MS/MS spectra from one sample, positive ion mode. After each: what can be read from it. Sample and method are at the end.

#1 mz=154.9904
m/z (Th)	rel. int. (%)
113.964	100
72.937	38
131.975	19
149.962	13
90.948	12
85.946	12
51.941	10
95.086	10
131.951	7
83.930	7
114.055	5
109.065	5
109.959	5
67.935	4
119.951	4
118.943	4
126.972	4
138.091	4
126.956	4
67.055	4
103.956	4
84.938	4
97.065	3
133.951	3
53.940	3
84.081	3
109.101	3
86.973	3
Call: Reads as inorganic or metal-containing ion. Retention 0.2 min.

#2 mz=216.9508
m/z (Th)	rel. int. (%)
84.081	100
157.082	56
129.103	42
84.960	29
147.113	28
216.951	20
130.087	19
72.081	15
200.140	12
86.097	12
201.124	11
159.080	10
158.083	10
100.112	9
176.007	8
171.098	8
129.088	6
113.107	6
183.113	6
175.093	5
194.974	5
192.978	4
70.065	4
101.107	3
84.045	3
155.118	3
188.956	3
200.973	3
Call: Reads as inorganic or metal-containing ion. A better scan would help confirm this. Retention 0.2 min.

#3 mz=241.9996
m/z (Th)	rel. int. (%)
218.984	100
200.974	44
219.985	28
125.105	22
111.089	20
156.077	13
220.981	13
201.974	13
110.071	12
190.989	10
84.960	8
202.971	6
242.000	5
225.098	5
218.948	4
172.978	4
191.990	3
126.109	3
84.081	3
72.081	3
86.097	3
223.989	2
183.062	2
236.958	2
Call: Reads as inorganic or metal-containing ion. A better scan would help confirm this. Retention 0.2 min.

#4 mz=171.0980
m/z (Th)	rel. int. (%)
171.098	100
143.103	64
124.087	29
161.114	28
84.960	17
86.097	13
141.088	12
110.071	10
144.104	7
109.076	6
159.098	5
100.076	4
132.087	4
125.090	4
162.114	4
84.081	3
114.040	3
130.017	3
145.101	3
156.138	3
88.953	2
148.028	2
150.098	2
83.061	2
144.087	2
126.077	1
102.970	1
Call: Neutral losses: CO to 143.103, CH2O to 141.088. No confident formula. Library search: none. Retention 0.2 min.

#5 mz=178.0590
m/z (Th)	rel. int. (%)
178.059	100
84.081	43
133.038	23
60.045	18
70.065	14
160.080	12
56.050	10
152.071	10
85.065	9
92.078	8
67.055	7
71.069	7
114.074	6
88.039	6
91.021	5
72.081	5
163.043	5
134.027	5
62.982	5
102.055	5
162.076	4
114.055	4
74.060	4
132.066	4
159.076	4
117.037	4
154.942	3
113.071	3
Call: The ion is C6H9N3NaO2+. Another ion of the same compound would help confirm this. Retention 0.2 min.

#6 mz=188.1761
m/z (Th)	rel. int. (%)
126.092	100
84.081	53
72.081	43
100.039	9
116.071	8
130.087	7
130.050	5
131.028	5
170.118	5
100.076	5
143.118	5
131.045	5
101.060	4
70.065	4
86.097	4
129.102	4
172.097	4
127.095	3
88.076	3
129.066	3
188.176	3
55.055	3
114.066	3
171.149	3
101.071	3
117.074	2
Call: [M+H]+ of C9H21N3O; best candidate, uncertain: N1-Acetylspermidine, CC(=O)NCCCNCCCCN. Much of the strong signal is not assigned to this ion. Retention 0.2 min.

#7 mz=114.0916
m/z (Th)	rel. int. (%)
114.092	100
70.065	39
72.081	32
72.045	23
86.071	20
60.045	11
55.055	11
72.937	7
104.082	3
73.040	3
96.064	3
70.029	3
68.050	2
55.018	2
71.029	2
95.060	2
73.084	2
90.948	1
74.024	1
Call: Likely formula C6H11NO ([M+H]+, ion C6H12NO+). Retention 0.3 min.
Annotated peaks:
55.018: C3H3O+ (C3H9N lost)
55.055: C4H7+ (C2H5NO lost)
60.045: C2H6NO+ (C4H6 lost)
68.050: C4H6N+ (C2H6O lost)
70.029: C3H4NO+ (C3H8 lost)
70.065: C4H8N+ (C2H4O lost)
72.045: C3H6NO+ (C3H6 lost)
72.081: C4H10N+ (C2H2O lost)
114.092: precursor

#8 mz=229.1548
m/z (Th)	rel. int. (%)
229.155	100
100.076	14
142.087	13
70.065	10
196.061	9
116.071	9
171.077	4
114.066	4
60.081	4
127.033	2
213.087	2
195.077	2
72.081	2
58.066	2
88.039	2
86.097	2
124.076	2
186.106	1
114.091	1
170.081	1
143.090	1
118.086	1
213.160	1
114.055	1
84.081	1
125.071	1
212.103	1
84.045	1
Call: The ion is C11H21N2O3+. A better scan would help confirm this. Retention 0.3 min.
Annotated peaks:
58.066: C3H8N+ (C8H13NO3 lost)
60.081: C3H10N+ (C8H11NO3 lost)
70.065: C4H8N+ (C7H13NO3 lost)
72.081: C4H10N+ (C7H11NO3 lost)
84.045: C4H6NO+ (C7H15NO2 lost)
84.081: C5H10N+ (C6H11NO3 lost)
86.097: C5H12N+ (C6H9NO3 lost)
88.039: C3H6NO2+ (C8H15NO lost)
100.076: C5H10NO+ (C6H11NO2 lost)
114.055: C5H8NO2+ (C6H13NO lost)
114.091: C6H12NO+ (C5H9NO2 lost)
116.071: C5H10NO2+ (C6H11NO lost)
118.086: C5H12NO2+ (C6H9NO lost)
124.076: C7H10NO+ (C4H11NO2 lost)
125.071: C6H9N2O+ (C5H12O2 lost)
142.087: C7H12NO2+ (C4H9NO lost)
170.081: C8H12NO3+ (C3H9N lost)
171.077: C7H11N2O3+ (C4H10 lost)
229.155: precursor

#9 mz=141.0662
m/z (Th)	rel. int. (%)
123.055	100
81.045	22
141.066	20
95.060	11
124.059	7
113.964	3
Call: [M+H]+ of C6H8N2O2; best candidate, uncertain: imidazole propionate, O=C(O)CCc1c[nH]cn1. Likely class: Azoles. Retention 0.3 min.
Annotated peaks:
81.045: C4H5N2+ (C2H4O2 lost)
95.060: C5H7N2+ (CH2O2 lost)
123.055: C6H7N2O+ (H2O lost)
141.066: precursor
Ranked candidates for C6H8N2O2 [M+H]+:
imidazole propionate, O=C(O)CCc1c[nH]cn1 0.53
2-(1,2-dihydropyrazin-2-yl)acetic acid, O=C(O)CC1C=NC=CN1 0.05
something else 0.42

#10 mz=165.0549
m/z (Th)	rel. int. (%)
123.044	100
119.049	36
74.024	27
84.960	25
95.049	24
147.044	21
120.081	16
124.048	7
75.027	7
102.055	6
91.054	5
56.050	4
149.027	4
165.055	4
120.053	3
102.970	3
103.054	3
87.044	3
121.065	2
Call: Neutral losses: H2O to 147.044, C2H2O to 123.044, CH2O2 to 119.049. Low-mass fragments fit 123.044 C7H7O2+, 102.055 C4H8NO2+, 95.049 C6H7O+, 91.054 C7H7+. No confident formula. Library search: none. Retention 0.3 min.

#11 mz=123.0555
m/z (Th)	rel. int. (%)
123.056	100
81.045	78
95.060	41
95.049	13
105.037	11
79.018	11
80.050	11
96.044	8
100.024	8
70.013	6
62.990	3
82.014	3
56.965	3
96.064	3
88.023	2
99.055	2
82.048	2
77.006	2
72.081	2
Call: Likely formula C6H6N2O ([M+H]+, ion C6H7N2O+). Retention 0.3 min.
Annotated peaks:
79.018: C5H3O+ (CH4N2 lost)
80.050: C5H6N+ (HNCO lost)
81.045: C4H5N2+ (C2H2O lost)
95.060: C5H7N2+ (CO lost)
96.044: C5H6NO+ (HCN lost)
123.056: precursor
Ranked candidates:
2-Acetylpyrazine, CC(=O)c1cnccn1 as [M+H]+ 0.40
imidazole propionate, O=C(O)CCc1c[nH]cn1 as [M+H-H2O]+ 0.07
something else 0.53

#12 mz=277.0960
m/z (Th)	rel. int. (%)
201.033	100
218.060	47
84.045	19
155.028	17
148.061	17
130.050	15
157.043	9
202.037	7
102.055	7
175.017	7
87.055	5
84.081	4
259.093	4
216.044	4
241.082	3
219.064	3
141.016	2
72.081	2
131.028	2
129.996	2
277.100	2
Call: Low-mass fragments fit 148.061 C5H10NO4+, 130.050 C5H8NO3+, 102.055 C4H8NO2+, 87.055 C3H7N2O+, 84.045 C4H6NO+. No confident formula. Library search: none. Retention 0.3 min.

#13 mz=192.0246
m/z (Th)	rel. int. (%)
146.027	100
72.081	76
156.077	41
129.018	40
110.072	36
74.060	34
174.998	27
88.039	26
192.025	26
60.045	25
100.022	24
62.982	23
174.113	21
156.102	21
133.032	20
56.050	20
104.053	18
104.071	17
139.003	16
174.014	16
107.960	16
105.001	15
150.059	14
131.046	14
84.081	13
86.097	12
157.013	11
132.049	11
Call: Neutral losses: NH3 to 174.998, H2O to 174.014, C5H7NO3 to 62.982. No confident formula. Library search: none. Retention 0.3 min.

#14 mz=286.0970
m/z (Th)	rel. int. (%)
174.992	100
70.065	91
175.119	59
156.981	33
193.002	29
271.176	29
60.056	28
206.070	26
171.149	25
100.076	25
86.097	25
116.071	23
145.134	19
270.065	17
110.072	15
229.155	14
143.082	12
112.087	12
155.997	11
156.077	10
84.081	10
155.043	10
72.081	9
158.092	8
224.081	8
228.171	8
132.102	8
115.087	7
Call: Tentative composition C10H16N5O3S+. Another ion of the same compound would help confirm this. Retention 0.3 min.
Annotated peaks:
70.065: C4H8N+
72.081: C4H10N+
84.081: C5H10N+
86.097: C5H12N+
100.076: C5H10NO+ (C5H6N4O2S lost)
110.072: C5H8N3+ (C5H8N2O3S lost)
112.087: C5H10N3+ (C5H6N2O3S lost)
115.087: C5H11N2O+ (C5H5N3O2S lost)
116.071: C5H10NO2+ (C5H6N4OS lost)
132.102: C6H14NO2+ (C4H2N4OS lost)
143.082: C6H11N2O2+ (C4H5N3OS lost)
156.077: C6H10N3O2+ (C4H6N2OS lost)
158.092: C6H12N3O2+ (C4H4N2OS lost)
206.070: C5H12N5O2S+ (C5H4O lost)

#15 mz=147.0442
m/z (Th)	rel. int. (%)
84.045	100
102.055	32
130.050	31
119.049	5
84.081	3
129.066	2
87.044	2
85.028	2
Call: The ion is C9H7O2+. Another ion of the same compound would help confirm this. Much of the strong signal is not assigned to this ion. Retention 0.4 min.

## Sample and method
Source: Homo sapiens
Mass spectrometer: Q Exactive
Study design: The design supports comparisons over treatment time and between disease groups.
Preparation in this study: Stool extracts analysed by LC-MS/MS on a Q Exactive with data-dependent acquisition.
Run details: clinical group: Crohn's disease; time: week 2; material: feces
Project: Untargeted Metabolomics Samples UCSD
Repository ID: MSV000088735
